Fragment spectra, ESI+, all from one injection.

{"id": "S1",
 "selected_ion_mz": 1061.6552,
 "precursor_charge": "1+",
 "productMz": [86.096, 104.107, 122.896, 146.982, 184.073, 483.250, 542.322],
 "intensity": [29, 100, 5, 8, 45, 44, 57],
 "ion": ["C5H12N+", "C5H14NO+", "", "C2H5NaO4P+", "", "", ""]}
ID: Ion formula probably C52H100N2NaO14P2+. Observed at 304 s.

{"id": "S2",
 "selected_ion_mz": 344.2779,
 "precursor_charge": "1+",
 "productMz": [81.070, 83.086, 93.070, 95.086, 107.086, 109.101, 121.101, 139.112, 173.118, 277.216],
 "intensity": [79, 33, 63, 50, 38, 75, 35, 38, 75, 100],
 "ion": ["C6H9+", "C6H11+", "C7H9+", "C7H11+", "C8H11+", "C8H13+", "C9H13+", "C9H15O+", "C9H17O3+", "C18H29O2+ (loss of CH9NO2)"]}
ID: C19H38NO4+; most likely C19H34O4 as [M+NH4]+. No structure assigned. Likely class: Fatty Acyls. A better scan would help confirm this. Observed at 315 s.

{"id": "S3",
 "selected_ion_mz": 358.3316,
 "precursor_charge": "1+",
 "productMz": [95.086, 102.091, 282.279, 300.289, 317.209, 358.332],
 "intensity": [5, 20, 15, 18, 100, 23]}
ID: Ion formula C21H44NO3+; adduct and structure open. A better scan would help confirm this. Some main peaks are unassigned, so the spectrum may be mixed. Observed at 315 s.

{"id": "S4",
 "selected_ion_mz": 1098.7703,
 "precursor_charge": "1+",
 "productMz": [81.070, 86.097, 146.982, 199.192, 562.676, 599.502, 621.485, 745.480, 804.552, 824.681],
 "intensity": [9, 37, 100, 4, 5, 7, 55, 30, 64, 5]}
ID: Small ions: 86.097 C5H12N+, 81.070 C6H9+. Often a marker: 86.097 (leucine or isoleucine immonium); isomers are possible. No confident formula. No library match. Observed at 319 s.

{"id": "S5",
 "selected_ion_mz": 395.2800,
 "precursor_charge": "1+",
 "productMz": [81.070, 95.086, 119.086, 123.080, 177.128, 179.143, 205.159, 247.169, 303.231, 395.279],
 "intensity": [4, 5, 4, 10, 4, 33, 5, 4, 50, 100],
 "ion": ["C6H9+", "C7H11+", "C9H11+", "C8H11O+", "C12H17O+", "C12H19O+", "C14H21O+", "C16H23O2+", "C20H31O2+ (loss of C3H8O3)", "C23H39O5+ (precursor)"]}
ID: C23H39O5+; most likely C23H38O5 as [M+H]+. No structure assigned. Observed at 322 s.
Ranked candidates for C23H38O5 [M+H]+: CCCCCc1oc(C=CCCCCCCC(=O)OCC(O)CO)c(C)c1C (in silico): 0.12; other: 0.88

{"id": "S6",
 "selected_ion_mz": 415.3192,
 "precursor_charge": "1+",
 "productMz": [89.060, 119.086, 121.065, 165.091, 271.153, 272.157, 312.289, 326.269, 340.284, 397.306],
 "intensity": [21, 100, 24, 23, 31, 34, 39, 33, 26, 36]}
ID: Small ions: 119.086 C9H11+, 89.060 C4H9O2+. Often a marker: 89.060 (polyethylene glycol unit); isomers are possible. No confident formula. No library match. Observed at 323 s.

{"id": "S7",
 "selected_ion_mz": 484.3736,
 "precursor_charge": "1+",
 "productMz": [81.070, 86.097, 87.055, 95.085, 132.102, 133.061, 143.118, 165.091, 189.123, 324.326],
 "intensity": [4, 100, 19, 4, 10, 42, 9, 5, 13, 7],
 "ion": ["C6H9+", "C5H12N+", "C3H7N2O+", "", "C6H14NO2+", "C4H9N2O3+", "C7H15N2O+", "C10H13O2+", "C8H17N2O3+", "C21H42NO+"]}
ID: C26H50N3O5+; most likely C26H49N3O5 as [M+H]+. No structure assigned. A better scan would help confirm this. Observed at 330 s.

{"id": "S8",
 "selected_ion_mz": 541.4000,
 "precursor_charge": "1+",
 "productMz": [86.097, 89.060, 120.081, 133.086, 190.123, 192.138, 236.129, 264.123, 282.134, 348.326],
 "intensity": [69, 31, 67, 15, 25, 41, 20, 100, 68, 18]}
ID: Small ions: 120.081 C8H10N+, 89.060 C4H9O2+, 86.097 C5H12N+. Often a marker: 120.081 (phenylalanine immonium), 89.060 (polyethylene glycol unit), 86.097 (leucine or isoleucine immonium); isomers are possible. No confident formula. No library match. Observed at 342 s.

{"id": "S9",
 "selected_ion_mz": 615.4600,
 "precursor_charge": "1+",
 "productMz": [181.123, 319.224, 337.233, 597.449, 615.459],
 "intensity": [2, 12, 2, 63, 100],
 "ion": ["", "C18H32NaO3+", "", "C36H62NaO5+ (loss of H2O)", "C36H64NaO6+ (precursor)"]}
ID: C36H64NaO6+; most likely C36H64O6 as [M+Na]+. No structure assigned. Observed at 347 s.

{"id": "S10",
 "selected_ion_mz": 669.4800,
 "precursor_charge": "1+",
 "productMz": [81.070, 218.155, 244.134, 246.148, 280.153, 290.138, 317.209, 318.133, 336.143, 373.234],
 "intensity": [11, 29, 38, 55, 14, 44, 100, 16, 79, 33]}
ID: Small ions: 81.070 C6H9+. Formula candidates: C33H70N2O9P+ 0.22. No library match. Observed at 351 s.

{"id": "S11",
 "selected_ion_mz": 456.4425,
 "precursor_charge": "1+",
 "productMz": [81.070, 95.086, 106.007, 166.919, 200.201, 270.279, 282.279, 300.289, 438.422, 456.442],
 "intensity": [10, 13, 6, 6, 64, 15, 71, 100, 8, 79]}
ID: Formula candidates: C28H58NO3+ 0.56. Top candidate: [M+H]+ of C28H57NO3. Assuming C28H58NO3+: fragments: 300.289 C18H38NO2+, 282.279 C18H36NO+, 270.279 C17H36NO+, 200.201 C12H26NO+, 95.086 C7H11+, 81.070 C6H9+. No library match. Observed at 438 s.

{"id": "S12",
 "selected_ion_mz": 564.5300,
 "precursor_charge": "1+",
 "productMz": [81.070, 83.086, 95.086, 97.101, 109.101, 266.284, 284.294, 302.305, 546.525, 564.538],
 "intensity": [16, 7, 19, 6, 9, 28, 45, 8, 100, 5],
 "ion": ["C6H9+", "C6H11+", "C7H11+", "C7H13+", "C8H13+", "C18H36N+", "C18H38NO+", "C18H40NO2+", "C36H68NO2+ (loss of H2O)", "C36H70NO3+ (precursor)"]}
ID: A weak lead: Cer 36:2;O2, C36H69NO3, [M+H]+. Observed at 439 s.

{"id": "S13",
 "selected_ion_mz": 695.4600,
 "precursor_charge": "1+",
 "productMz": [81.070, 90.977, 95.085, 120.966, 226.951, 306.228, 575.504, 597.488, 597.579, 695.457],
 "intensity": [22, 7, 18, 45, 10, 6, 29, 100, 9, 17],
 "ion": ["C6H9+", "", "C7H11+", "", "", "", "C35H68NaO4+", "C37H66NaO4+ (loss of H3PO4)", "", "C37H69NaO8P+ (precursor)"]}
ID: Likely the lipid PA 34:2 (C37H69O8P, [M+Na]+). A better scan would help confirm this. Observed at 462 s.

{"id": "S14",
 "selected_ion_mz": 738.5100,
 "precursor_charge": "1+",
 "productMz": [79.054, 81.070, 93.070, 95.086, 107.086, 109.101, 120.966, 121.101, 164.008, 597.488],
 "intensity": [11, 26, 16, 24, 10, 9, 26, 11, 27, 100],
 "ion": ["C6H7+", "C6H9+", "C7H9+", "C7H11+", "C8H11+", "C8H13+", "", "C9H13+", "", "C39H65O4+"]}
ID: Ion formula probably C41H73NO8P+. Observed at 463 s.

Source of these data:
Species: Zea mays
MS platform: Q-Exactive
Preparation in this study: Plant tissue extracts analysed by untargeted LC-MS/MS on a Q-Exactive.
Run details: time: time point T4; treatment: uninoculated control; material: seed
Project: Corn Time Laps II
Repository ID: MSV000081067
